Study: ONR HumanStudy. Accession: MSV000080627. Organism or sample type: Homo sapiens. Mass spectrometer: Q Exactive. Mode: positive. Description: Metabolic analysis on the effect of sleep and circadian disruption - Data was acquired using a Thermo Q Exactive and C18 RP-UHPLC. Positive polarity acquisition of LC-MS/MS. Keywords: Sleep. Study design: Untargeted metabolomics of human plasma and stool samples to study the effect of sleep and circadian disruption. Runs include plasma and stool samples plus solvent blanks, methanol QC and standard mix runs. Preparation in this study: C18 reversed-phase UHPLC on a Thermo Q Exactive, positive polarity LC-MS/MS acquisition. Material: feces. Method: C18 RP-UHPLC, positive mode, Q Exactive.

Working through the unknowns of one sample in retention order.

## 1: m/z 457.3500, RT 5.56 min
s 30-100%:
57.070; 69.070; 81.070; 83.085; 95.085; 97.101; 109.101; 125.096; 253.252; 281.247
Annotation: Small ions: 109.101 C8H13+, 97.101 C7H13+, 95.085 C7H11+, 83.085 C6H11+, 81.070 C6H9+, 69.070 C5H9+, 57.070 C4H9+. Candidate ion formulas, none certain: C26H49O6+ 0.30. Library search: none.

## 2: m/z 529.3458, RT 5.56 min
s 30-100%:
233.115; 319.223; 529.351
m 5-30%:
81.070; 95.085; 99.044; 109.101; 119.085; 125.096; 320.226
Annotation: Assigned ions: 319.223 C18H32NaO3+, 233.115 C12H18NaO3+. Likely formula C30H50O6 ([M+Na]+, ion C30H50NaO6+).

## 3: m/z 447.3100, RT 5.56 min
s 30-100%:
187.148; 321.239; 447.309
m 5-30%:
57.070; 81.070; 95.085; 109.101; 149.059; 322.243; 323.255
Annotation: Peaks explained: 323.255 C18H36NaO3+, 321.239 C18H34NaO3+, 187.148 C14H19+, 95.085 C7H11+. Likely formula C25H44O5 ([M+Na]+, ion C25H44NaO5+).

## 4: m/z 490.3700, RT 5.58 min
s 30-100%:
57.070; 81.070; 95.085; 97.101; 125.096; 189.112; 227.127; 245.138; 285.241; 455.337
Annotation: Main product ions: 455.337 C26H47O6+, 285.241 C17H33O3+, 227.127 C12H19O4+. Ion formula probably C26H52NO7+.

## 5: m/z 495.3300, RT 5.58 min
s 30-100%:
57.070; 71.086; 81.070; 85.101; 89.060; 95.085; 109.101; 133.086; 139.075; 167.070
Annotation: Ion formula probably C26H48NaO7+.

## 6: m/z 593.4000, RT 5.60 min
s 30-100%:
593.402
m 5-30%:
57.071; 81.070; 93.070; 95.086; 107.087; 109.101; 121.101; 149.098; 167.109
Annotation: Small ions: 109.101 C8H13+, 107.087 C8H11+, 95.086 C7H11+, 93.070 C7H9+, 81.070 C6H9+, 57.071 C4H9+. No formula scored well. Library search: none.

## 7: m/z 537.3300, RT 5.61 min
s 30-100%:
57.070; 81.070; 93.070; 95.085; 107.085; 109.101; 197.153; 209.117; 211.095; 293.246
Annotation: Small ions: 109.101 C8H13+, 107.085 C8H11+, 95.085 C7H11+, 93.070 C7H9+, 81.070 C6H9+, 57.070 C4H9+. No formula scored well. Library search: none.

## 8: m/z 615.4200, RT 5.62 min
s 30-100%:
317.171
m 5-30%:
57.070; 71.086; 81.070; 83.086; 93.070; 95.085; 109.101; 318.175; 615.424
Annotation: Likely formula C35H60O7 ([M+Na]+, ion C35H60NaO7+). A better scan would help confirm this.

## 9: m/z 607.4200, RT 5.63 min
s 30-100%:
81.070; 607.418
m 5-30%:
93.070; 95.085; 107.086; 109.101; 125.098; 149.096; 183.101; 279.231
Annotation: Small ions: 109.101 C8H13+, 107.086 C8H11+, 95.085 C7H11+, 93.070 C7H9+, 81.070 C6H9+. No formula scored well. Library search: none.

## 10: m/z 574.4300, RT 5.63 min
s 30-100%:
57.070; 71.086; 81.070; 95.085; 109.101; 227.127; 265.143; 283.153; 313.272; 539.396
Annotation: Neutral losses: H2O + NH3 to 539.396. Ion formula probably C31H60NO8+. A better scan would help confirm this.

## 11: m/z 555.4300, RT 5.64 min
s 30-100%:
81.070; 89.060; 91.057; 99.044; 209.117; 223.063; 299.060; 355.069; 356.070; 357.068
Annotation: Small ions: 89.060 C4H9O2+, 81.070 C6H9+. Commonly read as 89.060 (polyethylene glycol unit), though other structures fit. No formula scored well. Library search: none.

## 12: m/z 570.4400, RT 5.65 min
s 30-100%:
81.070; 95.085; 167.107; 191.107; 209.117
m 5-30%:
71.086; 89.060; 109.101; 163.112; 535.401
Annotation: Neutral losses: H2O + NH3 to 535.401. Small ions: 109.101 C8H13+, 95.085 C7H11+, 89.060 C4H9O2+, 81.070 C6H9+, 71.086 C5H11+. Commonly read as 89.060 (polyethylene glycol unit), though other structures fit. Candidate ion formulas, none certain: C32H60NO7+ 0.15. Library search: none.

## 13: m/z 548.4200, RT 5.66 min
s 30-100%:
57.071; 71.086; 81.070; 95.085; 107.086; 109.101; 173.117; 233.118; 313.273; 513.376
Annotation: Small ions: 109.101 C8H13+, 107.086 C8H11+, 95.085 C7H11+, 81.070 C6H9+, 71.086 C5H11+, 57.071 C4H9+. No formula scored well. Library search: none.

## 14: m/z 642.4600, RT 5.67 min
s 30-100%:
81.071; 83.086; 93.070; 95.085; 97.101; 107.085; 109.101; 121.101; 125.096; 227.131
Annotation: Ion formula probably C35H64NO9+. Another ion of the same compound would help confirm this.

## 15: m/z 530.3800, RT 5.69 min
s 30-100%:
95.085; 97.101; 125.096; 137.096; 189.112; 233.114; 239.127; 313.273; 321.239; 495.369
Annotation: Small ions: 97.101 C7H13+, 95.085 C7H11+. Candidate ion formulas, none certain: C27H52N3O7+ 0.09. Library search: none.
